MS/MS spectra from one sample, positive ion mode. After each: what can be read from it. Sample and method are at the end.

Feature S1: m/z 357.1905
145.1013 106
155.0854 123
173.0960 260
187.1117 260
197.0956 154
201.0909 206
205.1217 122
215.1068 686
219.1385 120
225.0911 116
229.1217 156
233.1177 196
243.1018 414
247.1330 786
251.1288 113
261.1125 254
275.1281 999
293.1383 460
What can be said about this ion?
Likely formula C18H28O7 ([M+H]+, ion C18H29O7+). Eluted at 805 s.
Fragment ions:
293.1383 = C16H21O5+ (C2H8O2 lost)
275.1281 = C16H19O4+ (C2H10O3 lost)
261.1125 = C15H17O4+ (C3H12O3 lost)
251.1288 = C14H19O4+ (C4H10O3 lost)
247.1330 = C15H19O3+ (C3H10O4 lost)
243.1018 = C15H15O3+ (C3H14O4 lost)
229.1217 = C15H17O2+ (C3H12O5 lost)
225.0911 = C15H13O2+ (C3H16O5 lost)
219.1385 = C14H19O2+ (C4H10O5 lost)
205.1217 = C13H17O2+ (C5H12O5 lost)
187.1117 = C13H15O+ (C5H14O6 lost)
173.0960 = C12H13O+ (C6H16O6 lost)
155.0854 = C12H11+
145.1013 = C11H13+

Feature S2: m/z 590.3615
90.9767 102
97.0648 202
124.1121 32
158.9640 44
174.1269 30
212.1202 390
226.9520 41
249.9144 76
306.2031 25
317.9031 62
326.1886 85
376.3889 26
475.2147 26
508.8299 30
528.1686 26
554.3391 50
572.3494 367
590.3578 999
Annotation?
Fragments with one fitting formula: 124.1121 C8H14N+, 97.0648 C6H9O+. Tentative formulas, best first: C28H58NNaO6PS+ 0.16. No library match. Eluted at 785 s.

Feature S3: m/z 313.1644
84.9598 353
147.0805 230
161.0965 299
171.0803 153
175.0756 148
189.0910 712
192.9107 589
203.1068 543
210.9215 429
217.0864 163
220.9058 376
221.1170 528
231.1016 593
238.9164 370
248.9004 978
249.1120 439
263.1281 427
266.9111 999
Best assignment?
Likely formula C16H24O6 ([M+H]+, ion C16H25O6+). Much of the strong signal is not assigned to this ion. Eluted at 807 s.

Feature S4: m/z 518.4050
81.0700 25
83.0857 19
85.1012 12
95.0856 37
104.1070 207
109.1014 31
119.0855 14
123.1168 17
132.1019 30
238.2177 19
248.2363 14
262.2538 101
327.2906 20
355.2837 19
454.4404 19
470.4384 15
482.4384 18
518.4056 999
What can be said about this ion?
[M+H]+ of C28H55NO7; a weak lead is LDGCC 18:0, CCCCCCCCCCCCCCCCCC(=O)OCC(O)COC(OCC[N+](C)(C)C)C(=O)[O-] or something close to it. Eluted at 777 s.
Fragment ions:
518.4056 = C28H56NO7+ (precursor)
355.2837 = C21H39O4+ (C7H17NO3 lost)
262.2538 = C18H32N+
132.1019 = C6H14NO2+
123.1168 = C9H15+
119.0855 = C9H11+
109.1014 = C8H13+
104.1070 = C5H14NO+
95.0856 = C7H11+
85.1012 = C6H13+
83.0857 = C6H11+
81.0700 = C6H9+
Chance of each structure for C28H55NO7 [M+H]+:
0.57 LDGCC 18:0, CCCCCCCCCCCCCCCCCC(=O)OCC(O)COC(OCC[N+](C)(C)C)C(=O)[O-]
0.43 other

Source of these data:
Source given for the study: environmental samples
Acquired on: Q Exactive
Study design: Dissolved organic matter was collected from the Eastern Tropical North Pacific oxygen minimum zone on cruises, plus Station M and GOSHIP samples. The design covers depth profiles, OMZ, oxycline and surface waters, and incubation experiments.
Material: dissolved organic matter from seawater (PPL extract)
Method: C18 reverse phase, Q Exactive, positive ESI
Extract: solid phase extraction (PPL), methanol
Study: Lab ETNP 2017 and 2018
